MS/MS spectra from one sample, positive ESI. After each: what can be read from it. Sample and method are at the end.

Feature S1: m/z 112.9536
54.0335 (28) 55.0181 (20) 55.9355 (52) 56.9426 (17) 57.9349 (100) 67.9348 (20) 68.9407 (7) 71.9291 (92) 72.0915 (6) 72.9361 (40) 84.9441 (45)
Reads as inorganic or metal-containing ion. (p = 0.80).

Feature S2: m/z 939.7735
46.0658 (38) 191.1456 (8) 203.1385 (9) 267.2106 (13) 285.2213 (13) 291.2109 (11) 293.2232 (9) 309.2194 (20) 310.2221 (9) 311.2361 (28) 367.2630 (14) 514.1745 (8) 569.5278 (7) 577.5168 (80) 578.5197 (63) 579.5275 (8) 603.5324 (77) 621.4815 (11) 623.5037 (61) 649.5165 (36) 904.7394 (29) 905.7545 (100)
Precursor loses H2O + NH3 to 904.7394. By mass alone: 46.0658 C2H8N+.

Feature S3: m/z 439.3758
43.0553 (17)[C3H7+] 57.0696 (84)[C4H9+] 67.0538 (29)[C5H7+] 71.0859 (54)[C5H11+] 83.0856 (23)[C6H11+] 85.1010 (72)[C6H13+] 95.0847 (35)[C7H11+] 96.0885 (14) 109.1018 (11)[C8H13+] 123.1183 (19) 137.1333 (26)[C10H17+] 155.1428 (45)[C10H19O+] 183.1737 (55)[C12H23O+] 245.8018 (21) 309.8214 (12) 318.7966 (25) 330.9308 (16) 363.7926 (9) 391.7990 (10) 394.0147 (16) 407.2830 (10) 439.3796 (100)[C27H51O4+ precursor]
Ion C27H51O4+, likely [M+H-H2O]+ of C27H52O5; structure open. (p = 0.86).

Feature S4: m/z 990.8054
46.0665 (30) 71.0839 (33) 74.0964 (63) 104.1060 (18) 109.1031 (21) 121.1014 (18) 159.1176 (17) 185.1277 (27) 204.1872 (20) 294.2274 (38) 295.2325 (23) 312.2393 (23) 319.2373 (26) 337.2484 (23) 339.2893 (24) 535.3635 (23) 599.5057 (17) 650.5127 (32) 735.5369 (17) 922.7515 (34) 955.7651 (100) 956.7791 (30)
Precursor loses H2O + NH3 to 955.7651. By mass alone: 159.1176 C12H15+, 121.1014 C9H13+, 104.1060 C5H14NO+, 74.0964 C4H12N+. Often a marker: 104.1060 (choline); isomers are possible.

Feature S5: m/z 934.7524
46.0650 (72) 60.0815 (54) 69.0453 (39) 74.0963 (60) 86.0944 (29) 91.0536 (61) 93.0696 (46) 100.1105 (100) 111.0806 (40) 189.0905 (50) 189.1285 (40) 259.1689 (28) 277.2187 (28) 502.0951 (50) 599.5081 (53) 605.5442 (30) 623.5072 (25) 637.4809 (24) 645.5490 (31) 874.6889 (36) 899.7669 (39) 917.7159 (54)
By mass alone: 93.0696 C7H9+, 91.0536 C7H7+, 74.0963 C4H12N+, 69.0453 C3H5N2+, 60.0815 C3H10N+, 46.0650 C2H8N+. Often a marker: 91.0536 (benzyl or tropylium); isomers are possible.

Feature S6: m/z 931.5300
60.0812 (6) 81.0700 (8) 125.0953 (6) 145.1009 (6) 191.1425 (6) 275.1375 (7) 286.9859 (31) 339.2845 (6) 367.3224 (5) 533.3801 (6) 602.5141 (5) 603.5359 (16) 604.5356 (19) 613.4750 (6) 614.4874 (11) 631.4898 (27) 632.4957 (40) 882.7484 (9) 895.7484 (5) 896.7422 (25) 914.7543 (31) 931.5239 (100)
By mass alone: 145.1009 C11H13+, 81.0700 C6H9+, 60.0812 C3H10N+.

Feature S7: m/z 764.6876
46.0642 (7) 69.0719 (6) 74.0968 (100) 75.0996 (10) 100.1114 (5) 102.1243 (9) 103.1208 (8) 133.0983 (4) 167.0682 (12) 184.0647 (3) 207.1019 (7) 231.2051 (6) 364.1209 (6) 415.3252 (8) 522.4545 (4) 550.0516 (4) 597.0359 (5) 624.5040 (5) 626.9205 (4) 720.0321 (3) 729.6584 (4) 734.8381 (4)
By mass alone: 100.1114 C6H14N+, 74.0968 C4H12N+, 46.0642 C2H8N+.

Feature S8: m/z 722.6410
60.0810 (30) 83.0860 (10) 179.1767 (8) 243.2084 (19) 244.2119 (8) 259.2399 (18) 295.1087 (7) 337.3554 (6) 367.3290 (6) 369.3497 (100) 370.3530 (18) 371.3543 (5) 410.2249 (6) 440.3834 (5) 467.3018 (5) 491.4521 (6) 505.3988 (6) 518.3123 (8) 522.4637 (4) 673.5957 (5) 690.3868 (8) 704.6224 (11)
By mass alone: 83.0860 C6H11+, 60.0810 C3H10N+.

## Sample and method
Species: Homo sapiens
MS platform: 6545 Q-TOF LC/MS
Data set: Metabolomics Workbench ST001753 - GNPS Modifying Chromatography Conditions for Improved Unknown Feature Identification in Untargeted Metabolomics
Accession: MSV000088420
